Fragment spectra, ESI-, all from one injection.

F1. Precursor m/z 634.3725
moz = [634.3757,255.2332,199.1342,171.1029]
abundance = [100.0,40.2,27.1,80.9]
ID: Likely formula C31H58NO10P ([M-H]-, ion C31H57NO10P-). Likely class: Glycerophospholipids.
Structure candidates for C31H58NO10P [M-H]-, most likely first: CCCCCCCCCCCCCCCC(=O)OCC(COP(=O)(O)OCCNC=O)OC(=O)CCCCCCCC=O (in silico): 0.10 | not listed: 0.90
Peaks: 171.1029 = C9H15O3- | 199.1342 = C11H19O3- | 255.2332 = C16H31O2- | 634.3757 = precursor

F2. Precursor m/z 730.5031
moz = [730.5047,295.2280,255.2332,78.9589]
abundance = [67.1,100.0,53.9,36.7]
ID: Probably PE 34:2;O, C39H74NO9P, as [M-H]-.
Peaks: 78.9589 = O3P- | 255.2332 = C16H31O2- | 295.2280 = C18H31O3- | 730.5047 = precursor

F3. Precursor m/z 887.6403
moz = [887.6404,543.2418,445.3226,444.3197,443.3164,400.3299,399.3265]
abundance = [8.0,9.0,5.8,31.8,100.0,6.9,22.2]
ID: Ion formula probably C56H87O8-.
Peaks: 399.3265 = C27H43O2- | 443.3164 = C28H43O4- | 887.6404 = precursor

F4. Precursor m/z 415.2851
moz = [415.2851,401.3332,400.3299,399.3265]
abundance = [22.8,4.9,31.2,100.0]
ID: Ion formula C26H39O4-; adduct and structure open. This scan alone may not settle the call. Some main peaks are unassigned, so the spectrum may be mixed.

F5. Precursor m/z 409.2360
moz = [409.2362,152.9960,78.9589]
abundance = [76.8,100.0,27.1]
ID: Probably LPA 16:0, C19H39O7P, as [M-H]-.
Peaks: 78.9589 = O3P- | 152.9960 = C3H6O5P- | 409.2362 = precursor

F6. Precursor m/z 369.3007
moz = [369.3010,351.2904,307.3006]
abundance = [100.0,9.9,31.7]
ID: Likely Docosanedioate, O=C(O)CCCCCCCCCCCCCCCCCCCCC(=O)O or a close isomer (C22H42O4, [M-H]-). Likely class: Fatty Acyls.
Structure candidates for C22H42O4 [M-H]-, most likely first: Docosanedioate, O=C(O)CCCCCCCCCCCCCCCCCCCCC(=O)O: 0.75 | not listed: 0.25
Peaks: 307.3006 = C21H39O- (CH2O3 lost) | 351.2904 = C22H39O3- (H2O lost) | 369.3010 = precursor

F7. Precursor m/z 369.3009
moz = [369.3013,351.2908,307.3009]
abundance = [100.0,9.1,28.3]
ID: Likely Docosanedioate, O=C(O)CCCCCCCCCCCCCCCCCCCCC(=O)O or a close isomer (C22H42O4, [M-H]-). Likely class: Fatty Acyls.
Structure candidates for C22H42O4 [M-H]-, most likely first: Docosanedioate, O=C(O)CCCCCCCCCCCCCCCCCCCCC(=O)O: 0.75 | not listed: 0.25
Peaks: 307.3009 = C21H39O- (CH2O3 lost) | 351.2908 = C22H39O3- (H2O lost) | 369.3013 = precursor

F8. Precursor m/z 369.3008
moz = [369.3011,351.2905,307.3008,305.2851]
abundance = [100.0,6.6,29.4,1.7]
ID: Likely Docosanedioate, O=C(O)CCCCCCCCCCCCCCCCCCCCC(=O)O or a close isomer (C22H42O4, [M-H]-). Likely class: Fatty Acyls.
Structure candidates for C22H42O4 [M-H]-, most likely first: Docosanedioate, O=C(O)CCCCCCCCCCCCCCCCCCCCC(=O)O: 0.75 | not listed: 0.25
Peaks: 305.2851 = C21H37O- (CH2O2 + H2O lost) | 307.3008 = C21H39O- (CH2O3 lost) | 351.2905 = C22H39O3- (H2O lost) | 369.3011 = precursor

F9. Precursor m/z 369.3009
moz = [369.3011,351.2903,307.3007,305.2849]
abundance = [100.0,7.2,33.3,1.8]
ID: Likely Docosanedioate, O=C(O)CCCCCCCCCCCCCCCCCCCCC(=O)O or a close isomer (C22H42O4, [M-H]-). Likely class: Fatty Acyls.
Structure candidates for C22H42O4 [M-H]-, most likely first: Docosanedioate, O=C(O)CCCCCCCCCCCCCCCCCCCCC(=O)O: 0.75 | not listed: 0.25
Peaks: 305.2849 = C21H37O- (CH2O2 + H2O lost) | 307.3007 = C21H39O- (CH2O3 lost) | 351.2903 = C22H39O3- (H2O lost) | 369.3011 = precursor

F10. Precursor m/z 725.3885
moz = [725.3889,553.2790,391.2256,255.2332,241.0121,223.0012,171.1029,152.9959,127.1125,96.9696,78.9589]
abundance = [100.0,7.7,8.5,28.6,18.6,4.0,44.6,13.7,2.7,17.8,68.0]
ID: A weak lead: PI 25:1;O, C34H63O14P, [M-H]-.
Peaks: 78.9589 = O3P- | 96.9696 = H2O4P- | 127.1125 = C8H15O- | 152.9959 = C3H6O5P- | 171.1029 = C9H15O3- | 223.0012 = C6H8O7P- | 241.0121 = C6H10O8P- | 255.2332 = C16H31O2- | 391.2256 = C19H36O6P- | 553.2790 = C25H46O11P- | 725.3889 = precursor

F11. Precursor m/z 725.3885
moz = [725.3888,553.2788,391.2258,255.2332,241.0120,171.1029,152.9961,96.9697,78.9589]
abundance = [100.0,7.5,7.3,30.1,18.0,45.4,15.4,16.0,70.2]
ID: A weak lead: PI 25:1;O, C34H63O14P, [M-H]-.
Peaks: 78.9589 = O3P- | 96.9697 = H2O4P- | 152.9961 = C3H6O5P- | 171.1029 = C9H15O3- | 241.0120 = C6H10O8P- | 255.2332 = C16H31O2- | 391.2258 = C19H36O6P- | 553.2788 = C25H46O11P- | 725.3888 = precursor

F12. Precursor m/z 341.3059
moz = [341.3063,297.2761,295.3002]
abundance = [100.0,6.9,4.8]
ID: Ion formula C21H41O3-; adduct and structure open.

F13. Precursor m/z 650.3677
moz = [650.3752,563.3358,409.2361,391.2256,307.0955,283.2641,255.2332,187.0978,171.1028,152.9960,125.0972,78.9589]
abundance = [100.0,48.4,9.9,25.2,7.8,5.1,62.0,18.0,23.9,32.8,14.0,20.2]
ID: Tentative formulas, best first: C31H57NO11P-, score 0.74. Top candidate: [M-H]- of C31H58NO11P. If C31H57NO11P-: peaks explained: 563.3358 C28H52O9P-, 409.2361 C19H38O7P-, 391.2256 C19H36O6P-, 307.0955 C12H20O7P-, 283.2641 C18H35O2-, 255.2332 C16H31O2-, 187.0978 C9H15O4-, 171.1028 C9H15O3-, 152.9960 C3H6O5P-, 125.0972 C8H13O-, 78.9589 O3P-.

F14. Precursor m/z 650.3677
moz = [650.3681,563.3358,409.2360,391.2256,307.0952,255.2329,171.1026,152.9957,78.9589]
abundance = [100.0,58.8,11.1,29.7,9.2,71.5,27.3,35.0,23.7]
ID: Probably PS 25:1;O, C31H58NO11P, as [M-H]-.
Peaks: 78.9589 = O3P- | 152.9957 = C3H6O5P- | 171.1026 = C9H15O3- | 255.2329 = C16H31O2- | 307.0952 = C12H20O7P- | 391.2256 = C19H36O6P- | 409.2360 = C19H38O7P- | 563.3358 = C28H52O9P- (C3H5NO2 lost) | 650.3681 = precursor

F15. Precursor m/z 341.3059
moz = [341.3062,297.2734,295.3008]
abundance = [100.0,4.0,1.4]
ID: Ion formula C21H41O3-; adduct and structure open.

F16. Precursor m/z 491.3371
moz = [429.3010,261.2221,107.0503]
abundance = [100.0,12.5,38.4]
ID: Ion formula probably C29H47O6-.
Peaks: 107.0503 = C7H7O- | 261.2221 = C18H29O- | 429.3010 = C27H41O4- (C2H6O2 lost)

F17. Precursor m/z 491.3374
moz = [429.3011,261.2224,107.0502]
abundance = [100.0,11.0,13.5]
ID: Ion formula probably C29H47O6-.
Peaks: 107.0502 = C7H7O- | 261.2224 = C18H29O- | 429.3011 = C27H41O4- (C2H6O2 lost)

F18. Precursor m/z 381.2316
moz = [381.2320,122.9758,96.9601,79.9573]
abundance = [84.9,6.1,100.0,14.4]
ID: [M-H]- of C18H38O6S; a weak lead is 2-(2-tetradecoxyethoxy)ethyl hydrogen sulfate, CCCCCCCCCCCCCCOCCOCCOS(=O)(=O)O or something close to it. Likely class: Organic sulfuric acids and derivatives.
Structure candidates for C18H38O6S [M-H]-, most likely first: 2-(2-tetradecoxyethoxy)ethyl hydrogen sulfate, CCCCCCCCCCCCCCOCCOCCOS(=O)(=O)O: 0.60 | not listed: 0.40
Peaks: 96.9601 = HO4S- | 122.9758 = C2H3O4S- | 381.2320 = precursor

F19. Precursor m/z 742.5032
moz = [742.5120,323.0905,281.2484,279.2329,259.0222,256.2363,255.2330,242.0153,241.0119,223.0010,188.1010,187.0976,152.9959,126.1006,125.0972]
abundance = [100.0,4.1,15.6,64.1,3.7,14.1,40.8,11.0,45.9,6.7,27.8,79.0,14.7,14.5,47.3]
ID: A weak lead: PS O-34:3, C40H74NO9P, [M-H]-. This scan alone may not settle the call.
Peaks: 125.0972 = C8H13O- | 152.9959 = C3H6O5P- | 187.0976 = C9H15O4- | 223.0010 = C6H8O7P- | 241.0119 = C6H10O8P- | 255.2330 = C16H31O2- | 259.0222 = C6H12O9P- | 279.2329 = C18H31O2- | 281.2484 = C18H33O2- | 323.0905 = C12H20O8P- | 742.5120 = precursor

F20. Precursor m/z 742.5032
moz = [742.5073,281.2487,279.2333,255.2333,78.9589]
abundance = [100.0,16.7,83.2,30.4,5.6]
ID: Likely formula C40H74NO9P ([M-H]-, ion C40H73NO9P-). Likely class: Glycerophospholipids.
Structure candidates for C40H74NO9P [M-H]-, most likely first: CCCCCC=CCC=CCCCCCCCC(=O)OC(COC(=O)CCCCCCCCCCCCCCC)COP(=O)(O)OCCNC=O (in silico): 0.06 | CCCCCC=CCC=CCCCCCCCC(=O)OC(COC(=O)CCCCCCCCCCCCCCC)COP(=O)(O)OCC(N)C=O (in silico): 0.03 | not listed: 0.91
Peaks: 78.9589 = O3P- | 255.2333 = C16H31O2- | 279.2333 = C18H31O2- | 281.2487 = C18H33O2- | 742.5073 = precursor

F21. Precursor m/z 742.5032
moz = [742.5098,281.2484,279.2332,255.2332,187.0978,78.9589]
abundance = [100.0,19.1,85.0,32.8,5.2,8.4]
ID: Tentative formulas, best first: C40H73NO9P-, score 0.88. Top candidate: [M-H]- of C40H74NO9P. If C40H73NO9P-: main product ions: 281.2484 C18H33O2-, 279.2332 C18H31O2-, 255.2332 C16H31O2-, 187.0978 C9H15O4-, 78.9589 O3P-.

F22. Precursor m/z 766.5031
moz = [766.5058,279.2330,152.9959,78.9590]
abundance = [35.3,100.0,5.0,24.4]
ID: A weak lead: PS O-36:5, C42H74NO9P, [M-H]-.
Peaks: 78.9590 = O3P- | 152.9959 = C3H6O5P- | 279.2330 = C18H31O2- | 766.5058 = precursor
